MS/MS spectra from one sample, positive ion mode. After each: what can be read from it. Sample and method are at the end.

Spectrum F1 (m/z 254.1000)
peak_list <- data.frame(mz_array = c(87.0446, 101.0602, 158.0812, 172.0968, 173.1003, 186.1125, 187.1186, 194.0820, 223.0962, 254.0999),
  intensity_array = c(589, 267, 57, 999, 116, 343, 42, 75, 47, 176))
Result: [M+Na]+ of C10H17NO5; best candidate, uncertain: 2-[acetyl(2-acetyloxyethyl)amino]ethyl acetate, CC(=O)OCCN(CCOC(C)=O)C(C)=O. Likely class: Carboxylic acids and derivatives. (p = 0.63). It comes off at 139 s.
Structure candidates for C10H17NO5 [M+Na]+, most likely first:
  2-[acetyl(2-acetyloxyethyl)amino]ethyl acetate, CC(=O)OCCN(CCOC(C)=O)C(C)=O, p=63%
  not listed, p=37%

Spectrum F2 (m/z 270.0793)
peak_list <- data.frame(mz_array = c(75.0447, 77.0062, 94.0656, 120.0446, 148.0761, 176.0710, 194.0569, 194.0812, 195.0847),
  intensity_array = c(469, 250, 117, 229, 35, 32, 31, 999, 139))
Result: Best ion formula, uncertain: C12H16NO4S+. (p = 0.64). It comes off at 140 s.

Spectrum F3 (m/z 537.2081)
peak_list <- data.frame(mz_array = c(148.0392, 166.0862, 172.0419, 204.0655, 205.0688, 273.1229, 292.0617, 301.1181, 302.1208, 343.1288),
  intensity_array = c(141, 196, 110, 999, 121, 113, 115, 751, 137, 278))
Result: Best ion formula, uncertain: C25H33N2O11+. (p = 0.70). It comes off at 141 s.

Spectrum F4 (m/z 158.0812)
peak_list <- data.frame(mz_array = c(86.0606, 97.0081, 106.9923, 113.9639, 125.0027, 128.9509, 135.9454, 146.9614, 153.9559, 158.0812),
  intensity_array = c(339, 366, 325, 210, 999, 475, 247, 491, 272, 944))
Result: Ion formula C7H12NO3+; adduct and structure open. This ion alone may not settle the call. Some main peaks are unassigned, so the spectrum may be mixed. It comes off at 141 s.

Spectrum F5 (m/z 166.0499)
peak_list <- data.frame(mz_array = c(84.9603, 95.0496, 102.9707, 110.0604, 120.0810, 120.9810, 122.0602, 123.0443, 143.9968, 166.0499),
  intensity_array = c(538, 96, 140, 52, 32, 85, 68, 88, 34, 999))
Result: Precursor loses HNCO to 123.0443, CO2 to 122.0602. Ion formula C8H8NO3+; adduct and structure open. May be an in-source fragment. It comes off at 145 s.

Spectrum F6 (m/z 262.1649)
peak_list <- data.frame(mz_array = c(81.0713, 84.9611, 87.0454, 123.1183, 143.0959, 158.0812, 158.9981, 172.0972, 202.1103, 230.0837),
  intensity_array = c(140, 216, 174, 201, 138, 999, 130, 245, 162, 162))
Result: Best ion formula, uncertain: C12H24NO5+. It comes off at 146 s.

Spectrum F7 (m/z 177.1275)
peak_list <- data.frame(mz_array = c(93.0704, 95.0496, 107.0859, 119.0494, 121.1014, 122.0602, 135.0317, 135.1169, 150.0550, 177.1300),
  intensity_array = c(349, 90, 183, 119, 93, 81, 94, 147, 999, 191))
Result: Precursor loses C2H2O to 135.1169. Ion formula C12H17O+; adduct and structure open. It comes off at 148 s.

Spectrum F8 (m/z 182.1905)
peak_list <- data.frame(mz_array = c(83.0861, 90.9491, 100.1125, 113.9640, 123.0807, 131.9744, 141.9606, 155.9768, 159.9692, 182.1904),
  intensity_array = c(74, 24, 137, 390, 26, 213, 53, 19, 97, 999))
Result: Ion formula C12H24N+; adduct and structure open. It comes off at 149 s.

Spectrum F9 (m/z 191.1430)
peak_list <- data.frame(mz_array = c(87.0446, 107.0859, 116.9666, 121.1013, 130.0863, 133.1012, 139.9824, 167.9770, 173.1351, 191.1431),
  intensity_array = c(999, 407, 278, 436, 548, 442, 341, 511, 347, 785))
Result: Ion formula C13H19O+; adduct and structure open. This scan alone may not settle the call. Some main peaks are unassigned, so the spectrum may be mixed. It comes off at 150 s.

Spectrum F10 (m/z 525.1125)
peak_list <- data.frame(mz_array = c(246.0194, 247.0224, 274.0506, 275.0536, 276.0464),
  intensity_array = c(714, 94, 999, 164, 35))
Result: Best ion formula, uncertain: C24H26N2NaO6S2+. (p = 0.66). It comes off at 151 s.

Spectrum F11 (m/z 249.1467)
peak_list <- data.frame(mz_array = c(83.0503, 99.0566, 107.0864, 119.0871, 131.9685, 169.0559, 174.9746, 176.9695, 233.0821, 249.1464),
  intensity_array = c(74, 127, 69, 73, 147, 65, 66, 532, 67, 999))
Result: Ion formula C13H22NaO3+; adduct and structure open. This ion alone may not settle the call. It comes off at 151 s.

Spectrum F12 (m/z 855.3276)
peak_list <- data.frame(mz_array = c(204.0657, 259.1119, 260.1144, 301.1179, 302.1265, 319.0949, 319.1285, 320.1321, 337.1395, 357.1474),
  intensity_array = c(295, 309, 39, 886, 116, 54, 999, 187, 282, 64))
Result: Best ion formula, uncertain: C41H51N4O16+. (p = 0.77). It comes off at 151 s.

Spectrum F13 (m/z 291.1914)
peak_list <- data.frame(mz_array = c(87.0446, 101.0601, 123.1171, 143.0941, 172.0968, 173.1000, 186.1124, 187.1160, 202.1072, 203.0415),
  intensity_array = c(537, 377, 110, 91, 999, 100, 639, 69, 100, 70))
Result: Small ions: 123.1171 C9H15+, 101.0601 C5H9O2+, 87.0446 C4H7O2+. Ranked ion formulas (unconfirmed): C13H27N2O5+ 0.50. It comes off at 153 s.

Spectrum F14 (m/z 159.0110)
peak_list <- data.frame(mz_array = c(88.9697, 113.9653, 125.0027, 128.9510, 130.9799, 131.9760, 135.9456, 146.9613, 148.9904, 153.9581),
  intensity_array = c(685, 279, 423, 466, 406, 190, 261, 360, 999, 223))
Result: Precursor loses C2H4 to 130.9799. It comes off at 153 s.

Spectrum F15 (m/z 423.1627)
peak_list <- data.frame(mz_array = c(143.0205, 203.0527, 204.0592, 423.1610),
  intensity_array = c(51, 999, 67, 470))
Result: Best ion formula, uncertain: C19H28NaO9+. This ion alone may not settle the call. (p = 0.76). It comes off at 154 s.

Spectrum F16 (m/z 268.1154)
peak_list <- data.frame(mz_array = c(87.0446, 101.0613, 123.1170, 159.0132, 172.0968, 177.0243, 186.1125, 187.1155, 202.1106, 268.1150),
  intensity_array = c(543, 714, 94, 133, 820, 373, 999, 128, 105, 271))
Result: C11H19NNaO5+; most likely C11H19NO5 as [M+Na]+. No structure assigned. Likely class: Carboxylic acids and derivatives. This ion alone may not settle the call. (p = 0.85). It comes off at 154 s.

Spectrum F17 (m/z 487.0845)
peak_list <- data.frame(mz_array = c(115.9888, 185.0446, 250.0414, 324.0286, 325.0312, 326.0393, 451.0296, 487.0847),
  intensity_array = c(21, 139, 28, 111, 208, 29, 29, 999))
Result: Precursor loses C6H10O5 to 325.0312. Ion formula C21H20NaO12+; adduct and structure open. This scan alone may not settle the call. It comes off at 157 s.

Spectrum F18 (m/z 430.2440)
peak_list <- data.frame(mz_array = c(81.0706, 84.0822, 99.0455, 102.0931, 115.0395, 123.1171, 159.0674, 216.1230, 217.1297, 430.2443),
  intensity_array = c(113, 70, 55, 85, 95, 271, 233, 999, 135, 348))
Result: Best ion formula, uncertain: C21H36NO8+. This ion alone may not settle the call. (p = 0.69). It comes off at 158 s.

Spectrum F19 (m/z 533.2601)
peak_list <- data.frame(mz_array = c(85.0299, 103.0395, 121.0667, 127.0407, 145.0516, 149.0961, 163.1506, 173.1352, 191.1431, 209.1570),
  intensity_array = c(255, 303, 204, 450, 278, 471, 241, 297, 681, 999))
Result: Small ions: 103.0395 C4H7O3+. It comes off at 160 s.

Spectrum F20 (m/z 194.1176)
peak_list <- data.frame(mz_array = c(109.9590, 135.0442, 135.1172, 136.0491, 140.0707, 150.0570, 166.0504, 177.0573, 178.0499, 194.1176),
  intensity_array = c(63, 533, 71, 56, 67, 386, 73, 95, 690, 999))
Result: Precursor loses C3H9N to 135.0442. Ion formula C11H16NO2+; adduct and structure open. This scan alone may not settle the call. It comes off at 160 s.

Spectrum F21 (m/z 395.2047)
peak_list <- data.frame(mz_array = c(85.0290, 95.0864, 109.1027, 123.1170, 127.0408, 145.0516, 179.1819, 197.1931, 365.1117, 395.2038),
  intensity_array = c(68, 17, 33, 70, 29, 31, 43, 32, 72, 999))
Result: Small ions: 123.1170 C9H15+, 95.0864 C7H11+, 85.0290 C4H5O2+. It comes off at 161 s.

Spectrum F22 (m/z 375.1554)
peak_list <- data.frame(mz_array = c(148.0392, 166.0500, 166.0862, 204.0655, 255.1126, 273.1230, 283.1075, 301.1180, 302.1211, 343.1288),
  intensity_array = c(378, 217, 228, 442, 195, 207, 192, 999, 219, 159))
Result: C19H23N2O6+; most likely C19H22N2O6 as [M+H]+. No structure assigned. (p = 0.84). It comes off at 162 s.

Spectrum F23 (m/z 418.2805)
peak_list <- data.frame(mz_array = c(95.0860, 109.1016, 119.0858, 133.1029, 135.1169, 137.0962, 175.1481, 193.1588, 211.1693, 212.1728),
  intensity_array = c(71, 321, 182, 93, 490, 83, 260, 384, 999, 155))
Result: C21H40NO7+; most likely C21H36O7 as [M+NH4]+. No structure assigned. (p = 0.89). It comes off at 164 s.

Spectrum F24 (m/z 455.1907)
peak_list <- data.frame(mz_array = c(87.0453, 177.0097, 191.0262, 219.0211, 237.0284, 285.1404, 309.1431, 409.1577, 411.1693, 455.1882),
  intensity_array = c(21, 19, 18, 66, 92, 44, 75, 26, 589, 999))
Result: Best ion formula, uncertain: C20H32NaO10+. This ion alone may not settle the call. It comes off at 164 s.

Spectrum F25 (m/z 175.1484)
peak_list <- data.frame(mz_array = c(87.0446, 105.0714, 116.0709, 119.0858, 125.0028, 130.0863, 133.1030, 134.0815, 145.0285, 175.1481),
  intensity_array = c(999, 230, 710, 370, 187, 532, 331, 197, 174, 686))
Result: Precursor loses C3H6 to 133.1030, C4H8 to 119.0858. Best ion formula, uncertain: C13H19+. This ion alone may not settle the call. Some main peaks are unassigned, so the spectrum may be mixed. It comes off at 165 s.

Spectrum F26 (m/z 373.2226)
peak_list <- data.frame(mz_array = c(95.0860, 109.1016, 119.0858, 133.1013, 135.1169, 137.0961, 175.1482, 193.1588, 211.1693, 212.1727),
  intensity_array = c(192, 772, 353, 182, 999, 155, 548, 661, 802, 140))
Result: Precursor loses C6H10O5 to 211.1693, C6H12O6 to 193.1588. C19H33O7+; most likely C19H32O7 as [M+H]+. No structure assigned. Likely class: Fatty Acyls. (p = 0.98). It comes off at 166 s.
Structure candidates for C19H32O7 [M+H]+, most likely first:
  CC1=CC(=O)CC(C)(C)C1CCC(C)OC1OC(CO)C(O)C(O)C1O, p=12%
  not listed, p=88%

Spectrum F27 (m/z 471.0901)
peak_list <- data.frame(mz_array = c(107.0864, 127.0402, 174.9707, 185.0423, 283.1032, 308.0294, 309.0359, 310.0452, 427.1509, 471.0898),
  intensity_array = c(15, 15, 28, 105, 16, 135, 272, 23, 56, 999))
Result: Ion formula C21H20NaO11+; adduct and structure open. This scan alone may not settle the call. It comes off at 167 s.

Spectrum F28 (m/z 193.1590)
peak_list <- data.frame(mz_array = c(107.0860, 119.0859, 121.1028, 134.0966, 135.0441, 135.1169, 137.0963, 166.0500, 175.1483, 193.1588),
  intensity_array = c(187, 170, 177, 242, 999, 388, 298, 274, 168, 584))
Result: Precursor loses H2O to 175.1483, C4H8 to 137.0963. Ion formula C13H21O+; adduct and structure open. It comes off at 167 s.

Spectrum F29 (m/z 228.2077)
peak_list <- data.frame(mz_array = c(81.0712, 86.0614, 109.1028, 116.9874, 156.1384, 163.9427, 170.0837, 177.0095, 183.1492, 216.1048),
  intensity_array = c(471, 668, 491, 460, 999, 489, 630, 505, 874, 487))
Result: Precursor loses C2H7N to 183.1492. Best ion formula, uncertain: C12H26N3O+. This scan alone may not settle the call. It comes off at 170 s.

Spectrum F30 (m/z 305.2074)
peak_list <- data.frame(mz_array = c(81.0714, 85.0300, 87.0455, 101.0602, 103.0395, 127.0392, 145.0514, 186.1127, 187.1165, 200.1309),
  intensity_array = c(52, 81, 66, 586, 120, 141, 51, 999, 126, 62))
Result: Small ions: 145.0514 C7H5N4+, 103.0395 C4H7O3+, 101.0602 C5H9O2+. Ranked ion formulas (unconfirmed): C14H29N2O5+ 0.27. It comes off at 172 s.

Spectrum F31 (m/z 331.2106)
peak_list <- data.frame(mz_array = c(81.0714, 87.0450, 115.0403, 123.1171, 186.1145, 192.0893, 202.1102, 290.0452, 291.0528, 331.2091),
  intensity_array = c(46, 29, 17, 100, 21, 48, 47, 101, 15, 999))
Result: Best ion formula, uncertain: C15H32NaO6+. This ion alone may not settle the call. It comes off at 173 s.

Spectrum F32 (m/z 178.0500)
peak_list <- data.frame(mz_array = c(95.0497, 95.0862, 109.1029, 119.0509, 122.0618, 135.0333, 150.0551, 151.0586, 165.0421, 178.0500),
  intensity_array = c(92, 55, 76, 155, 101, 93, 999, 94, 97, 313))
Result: Precursor loses CO to 150.0551. C9H8NO3+; most likely C9H7NO3 as [M+H]+. No structure assigned. This scan alone may not settle the call. (p = 0.76). It comes off at 175 s.
Structure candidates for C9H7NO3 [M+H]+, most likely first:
  5-Methoxyisatin, COc1ccc2c(c1)C(=O)C(=O)N2, p=16%
  not listed, p=84%

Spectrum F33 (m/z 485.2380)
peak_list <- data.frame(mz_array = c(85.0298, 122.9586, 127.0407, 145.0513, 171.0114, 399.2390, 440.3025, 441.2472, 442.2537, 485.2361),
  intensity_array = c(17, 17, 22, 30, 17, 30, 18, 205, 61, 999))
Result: Precursor loses C3H2O3 to 399.2390. Small ions: 145.0513 C7H5N4+. It comes off at 176 s.

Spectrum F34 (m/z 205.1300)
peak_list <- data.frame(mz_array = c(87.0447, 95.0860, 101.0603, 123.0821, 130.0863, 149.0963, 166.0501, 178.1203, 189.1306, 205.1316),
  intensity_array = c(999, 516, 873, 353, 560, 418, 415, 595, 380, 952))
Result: Precursor loses HCN to 178.1203. Small ions: 95.0860 C7H11+. It comes off at 177 s.

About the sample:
Source: Zea mays
Acquired on: Q-Exactive
Run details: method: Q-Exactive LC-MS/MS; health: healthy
Project: 3D-Maize I
